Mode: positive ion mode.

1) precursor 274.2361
{(71.049 13)[C4H7O+] (72.025 18) (72.029 19) (72.080 16) (86.096 18) (107.085 28)[C8H11+] (125.095 14)[C8H13O+] (175.147 14)[C13H19+] (179.105 16) (193.158 56)[C13H21O+] (197.116 18) (207.100 13) (211.168 100)[C13H23O2+] (225.111 28) (232.926 14) (239.126 12) (257.090 13) (257.137 13)}
ID: Ion formula probably C15H32NO3+. Observed at 6.0 min.

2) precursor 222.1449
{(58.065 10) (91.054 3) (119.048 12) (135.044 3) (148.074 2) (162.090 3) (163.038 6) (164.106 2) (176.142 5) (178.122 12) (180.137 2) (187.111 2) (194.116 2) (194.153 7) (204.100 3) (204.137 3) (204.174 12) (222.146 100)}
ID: Ion formula C11H21NNaO2+; adduct and structure open. This ion alone may not settle the call. Observed at 6.0 min.

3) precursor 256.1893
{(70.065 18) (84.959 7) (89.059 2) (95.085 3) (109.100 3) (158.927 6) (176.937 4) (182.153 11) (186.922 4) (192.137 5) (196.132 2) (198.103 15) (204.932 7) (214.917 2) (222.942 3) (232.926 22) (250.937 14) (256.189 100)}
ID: Ion formula probably C14H26NO3+. The call may need more than this one scan. Observed at 6.0 min.

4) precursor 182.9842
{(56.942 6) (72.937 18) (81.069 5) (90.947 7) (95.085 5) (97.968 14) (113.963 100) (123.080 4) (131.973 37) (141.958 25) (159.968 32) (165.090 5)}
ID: Likely inorganic or metal-containing ion. Observed at 6.1 min.

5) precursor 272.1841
{(72.080 14) (84.959 17) (86.096 35) (109.100 8)[C8H13+] (153.090 20)[C9H13O2+] (154.122 10)[C9H16NO+] (174.899 12) (186.148 36)[C10H20NO2+] (192.910 19) (195.100 100)[C11H15O3+] (210.920 5) (220.904 9) (227.127 9)[C12H19O4+] (237.147 5)[C14H21O3+] (238.914 5) (248.899 19) (266.910 9)}
ID: Ion formula probably C14H26NO4+. Observed at 6.1 min.

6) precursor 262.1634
{(93.069 6)[C7H9+] (109.064 23)[C7H9O+] (111.080 8)[C7H11O+] (125.095 4)[C8H13O+] (127.075 6)[C7H11O2+] (153.090 13)[C9H13O2+] (155.069 100) (163.074 12)[C10H11O2+] (167.106 12)[C10H15O2+] (171.100 11)[C9H15O3+] (195.100 14)[C11H15O3+] (213.111 60)[C11H17O4+] (227.126 4)[C12H19O4+]}
ID: Likely formula C12H20O5 ([M+NH4]+, ion C12H24NO5+). Observed at 6.1 min.

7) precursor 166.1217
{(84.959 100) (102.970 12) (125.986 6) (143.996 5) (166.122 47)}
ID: Ion formula probably C10H16NO+. Much of the strong signal is not assigned to this ion. Observed at 6.1 min.

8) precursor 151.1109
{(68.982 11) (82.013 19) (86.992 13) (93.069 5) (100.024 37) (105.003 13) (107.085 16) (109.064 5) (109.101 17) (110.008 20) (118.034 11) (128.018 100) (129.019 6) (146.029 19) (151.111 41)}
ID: Ion formula C10H15O+; adduct and structure open. Much of the strong signal is not assigned to this ion. Observed at 6.2 min.

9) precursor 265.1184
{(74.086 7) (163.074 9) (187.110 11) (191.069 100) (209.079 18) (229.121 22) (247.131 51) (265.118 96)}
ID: Ion formula C13H22KO3+; adduct and structure open. This ion alone may not settle the call. Much of the strong signal is not assigned to this ion. Observed at 6.2 min.

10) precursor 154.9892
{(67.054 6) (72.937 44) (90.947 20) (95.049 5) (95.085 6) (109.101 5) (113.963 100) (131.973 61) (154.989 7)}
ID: Likely inorganic or metal-containing ion. Observed at 6.2 min.

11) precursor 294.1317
{(87.044 10)[C4H7O2+ (*CCC(=O)OC)] (115.038 100)[C5H7O3+ (*C(=O)CCC(=O)OC)] (120.080 58)[C8H10N+ phenylalanine immonium] (121.064 7)[C8H9O+] (137.045 4) (163.074 4)[C10H11O2+ (*C(Cc1ccccc1)C(=O)OC)] (180.101 15)[C10H14NO2+ (*NC(Cc1ccccc1)C(=O)OC)] (202.085 40)[C12H12NO2+] (230.080 10)[C13H12NO3+] (234.111 21)[C13H16NO3+] (262.106 18)[C14H16NO4+] (262.178 7) (276.194 5) (294.133 5)[C15H20NO5+ (precursor)]}
ID: Likely COC(=O)CCC(=O)NC(Cc1ccccc1)C(=O)OC (C15H19NO5, [M+H]+). Observed at 6.2 min.
Chance of each structure for C15H19NO5 [M+H]+: COC(=O)CCC(=O)NC(Cc1ccccc1)C(=O)OC (0.73); other (0.27)

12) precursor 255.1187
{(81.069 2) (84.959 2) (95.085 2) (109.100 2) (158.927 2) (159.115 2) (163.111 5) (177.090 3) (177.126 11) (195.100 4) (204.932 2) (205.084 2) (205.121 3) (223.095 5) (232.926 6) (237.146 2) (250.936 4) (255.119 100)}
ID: Ion formula C11H20NaO5+; adduct and structure open. This ion alone may not settle the call. Observed at 6.2 min.

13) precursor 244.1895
{(107.085 8)[C8H11+] (107.966 9) (109.101 66)[C8H13+] (121.100 9)[C9H13+] (127.111 24)[C8H15O+] (132.080 8) (133.100 14)[C10H13+] (149.132 14)[C11H17+] (170.095 40) (173.132 7)[C13H17+] (183.103 10) (184.075 11) (184.111 15) (191.142 18)[C13H19O+] (209.152 32)[C13H21O2+] (216.174 9) (226.158 100) (226.179 24)[C13H24NO2+]}
ID: Ion formula probably C13H26NO3+. Observed at 6.3 min.

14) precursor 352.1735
{(164.070 28)[C9H10NO2+] (192.064 38)[C10H10NO3+] (246.111 4)[C14H16NO3+] (260.127 18)[C15H18NO3+] (288.121 100)[C16H18NO4+] (320.148 87)[C17H22NO5+] (352.174 22)[C18H26NO6+ (precursor)]}
ID: Likely formula C18H25NO6 ([M+H]+, ion C18H26NO6+). Observed at 6.3 min.

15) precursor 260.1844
{(81.069 32)[C6H9+] (95.085 50)[C7H11+] (141.054 42)[C7H9O3+] (165.090 36)[C10H13O2+] (179.105 30)[C11H15O2+] (183.100 36)[C10H15O3+] (197.152 28)[C12H21O2+] (208.954 59) (218.116 66) (225.110 37) (225.147 67)[C13H21O3+] (236.920 37) (236.948 100) (237.907 47) (242.115 38) (242.152 45) (242.188 26) (243.121 48)}
ID: Ion formula C13H26NO4+; adduct and structure open. This scan alone may not settle the call. Observed at 6.3 min.

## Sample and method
Listed for the study as a whole: environmental samples, Synechococcus
Mass spectrometer: Q Exactive Plus
Preparation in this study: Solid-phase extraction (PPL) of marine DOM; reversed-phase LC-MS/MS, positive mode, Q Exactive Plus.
Run details: method: positive mode MS2, Q Exactive Plus; material: algal extract
Dataset: DOM Inter-Laboratory-LCMS-2021-Lab030
